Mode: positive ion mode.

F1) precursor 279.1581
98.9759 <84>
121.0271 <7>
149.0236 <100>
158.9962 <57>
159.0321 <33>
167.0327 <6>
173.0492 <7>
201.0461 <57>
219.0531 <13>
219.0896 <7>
Ion formula probably C16H23O4+. Possibly formed in the source. Some main peaks are unassigned, so the spectrum may be mixed. Eluted at 248 s.

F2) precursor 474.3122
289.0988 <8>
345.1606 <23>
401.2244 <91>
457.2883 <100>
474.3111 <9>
Mass differences fit NH3 to 457.2883. Tentative formulas, best first: C30H40N3O2+, score 0.84; C28H45NO3P+, score 0.15. Assuming C30H40N3O2+: peaks explained: 457.2883 C30H37N2O2+, 401.2244 C26H29N2O2+, 345.1606 C22H21N2O2+, 289.0988 C18H13N2O2+. Eluted at 230 s.

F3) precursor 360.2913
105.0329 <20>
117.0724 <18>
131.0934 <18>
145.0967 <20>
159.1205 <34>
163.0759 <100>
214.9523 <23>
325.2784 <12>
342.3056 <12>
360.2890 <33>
Ion formula probably C23H38NO2+. This scan alone may not settle the call. Confidence 0.77. Eluted at 235 s.
Fragment ions: m/z 105.0329 C7H5O+; m/z 163.0759 C10H11O2+; m/z 325.2784 C23H35N+•; m/z 360.2890 C23H38NO2+ precursor
Possible structures for C23H37NO2 [M+H]+ (probability): CCC1OC(=O)C2CC3CCCCC3C(C=CC3CCCC(C)N3C)C12 29%; CC(=O)C1C(N(C)C)CC2C3CC=C4CC(O)CCC4(C)C3CCC21C 4%; other 67%

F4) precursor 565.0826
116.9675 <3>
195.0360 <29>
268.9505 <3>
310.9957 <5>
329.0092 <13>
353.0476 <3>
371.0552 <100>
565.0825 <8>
Tentative formulas, best first: C27H22N2O8PS+, score 0.11. Eluted at 260 s.

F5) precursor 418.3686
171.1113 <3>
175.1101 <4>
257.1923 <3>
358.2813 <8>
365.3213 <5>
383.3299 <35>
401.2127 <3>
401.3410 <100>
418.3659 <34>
Ion formula probably C27H48NO2+. This ion alone may not settle the call. Confidence 0.56. Eluted at 259 s.
Fragment ions: m/z 365.3213 C27H41+ (2 H2O + NH3 lost); m/z 383.3299 C27H43O+ (H2O + NH3 lost); m/z 401.3410 C27H45O2+ (NH3 lost); m/z 418.3659 C27H48NO2+ precursor

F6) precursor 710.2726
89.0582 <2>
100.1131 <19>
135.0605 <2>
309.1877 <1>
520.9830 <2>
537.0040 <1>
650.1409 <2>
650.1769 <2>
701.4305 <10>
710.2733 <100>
Fragments with one fitting formula: 100.1131 C6H14N+. Eluted at 241 s.

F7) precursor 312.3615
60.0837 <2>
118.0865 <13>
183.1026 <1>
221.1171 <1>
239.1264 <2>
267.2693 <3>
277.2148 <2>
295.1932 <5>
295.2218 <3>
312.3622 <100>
Ion formula probably C21H46N+. Eluted at 245 s.

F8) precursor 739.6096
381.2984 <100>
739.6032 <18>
Tentatively the lipid MG 18:0 (C21H42O4, [2M+Na]+). This ion alone may not settle the call. Confidence 0.69. Eluted at 228 s.

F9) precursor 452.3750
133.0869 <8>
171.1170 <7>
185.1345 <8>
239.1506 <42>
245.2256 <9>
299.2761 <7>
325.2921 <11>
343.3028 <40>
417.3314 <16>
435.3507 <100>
The ion is C27H50NO4+. Likely class: Glycerolipids. This scan alone may not settle the call. Confidence 0.96. Eluted at 240 s.
Fragment ions: m/z 171.1170 C13H15+; m/z 239.1506 C13H21NO3+•; m/z 245.2256 C18H29+; m/z 435.3507 C27H47O4+ (NH3 lost)

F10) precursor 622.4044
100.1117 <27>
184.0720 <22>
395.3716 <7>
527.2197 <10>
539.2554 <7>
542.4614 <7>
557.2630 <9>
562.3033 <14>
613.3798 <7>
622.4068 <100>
The ion is C31H61NO9P+. This scan alone may not settle the call. Eluted at 236 s.

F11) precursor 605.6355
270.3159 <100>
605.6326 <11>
Tentative formulas, best first: C40H81N2O+, score 0.30. Eluted at 238 s.

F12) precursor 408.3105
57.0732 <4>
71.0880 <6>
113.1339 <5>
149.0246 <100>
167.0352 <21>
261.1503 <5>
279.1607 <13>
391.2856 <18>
Ion C24H42NO4+, likely [M+NH4]+ of C24H38O4; structure open. Likely class: Benzene and substituted derivatives. Confidence 0.86. Eluted at 248 s.
Fragment ions: m/z 149.0246 C8H5O3+; m/z 167.0352 C8H7O4+; m/z 279.1607 C16H23O4+; m/z 391.2856 C24H39O4+ (NH3 lost)
Possible structures for C24H38O4 [M+NH4]+ (probability): Bis(2-ethylhexyl) terephthalate, CCCCC(CC)COC(=O)c1ccc(C(=O)OCC(CC)CCCC)cc1 30%; bis(2-ethylhexyl) benzene-1,3-dicarboxylate, CCCCC(CC)COC(=O)c1cccc(C(=O)OCC(CC)CCCC)c1 9%; dioctyl benzene-1,4-dicarboxylate, CCCCCCCCOC(=O)c1ccc(C(=O)OCCCCCCCC)cc1 6%; bis(6-methylheptyl) benzene-1,3-dicarboxylate, CC(C)CCCCCOC(=O)c1cccc(C(=O)OCCCCCC(C)C)c1 4%; dioctyl benzene-1,3-dicarboxylate, CCCCCCCCOC(=O)c1cccc(C(=O)OCCCCCCCC)c1 4%; other 47%

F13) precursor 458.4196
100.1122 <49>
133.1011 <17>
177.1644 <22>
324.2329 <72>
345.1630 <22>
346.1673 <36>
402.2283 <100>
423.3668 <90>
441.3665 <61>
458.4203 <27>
Fragments with one fitting formula: 133.1011 C10H13+, 100.1122 C6H14N+. Eluted at 228 s.

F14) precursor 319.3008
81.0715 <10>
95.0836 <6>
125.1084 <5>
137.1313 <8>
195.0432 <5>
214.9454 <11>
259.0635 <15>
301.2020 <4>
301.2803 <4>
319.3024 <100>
Ion formula probably C22H39O+. This scan alone may not settle the call. Eluted at 237 s.

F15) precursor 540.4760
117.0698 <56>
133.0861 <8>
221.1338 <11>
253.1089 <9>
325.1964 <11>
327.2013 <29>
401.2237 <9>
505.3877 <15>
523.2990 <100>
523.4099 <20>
Fragments with one fitting formula: 117.0698 C9H9+. Eluted at 231 s.

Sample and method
Species: Homo sapiens
Method: positive mode QTOF
Strain: Huh-7
Material: cultured liver cells
Project: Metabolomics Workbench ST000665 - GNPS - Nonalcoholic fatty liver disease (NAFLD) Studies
Keywords: Metabolomics Workbench, ST000665, MS analysis
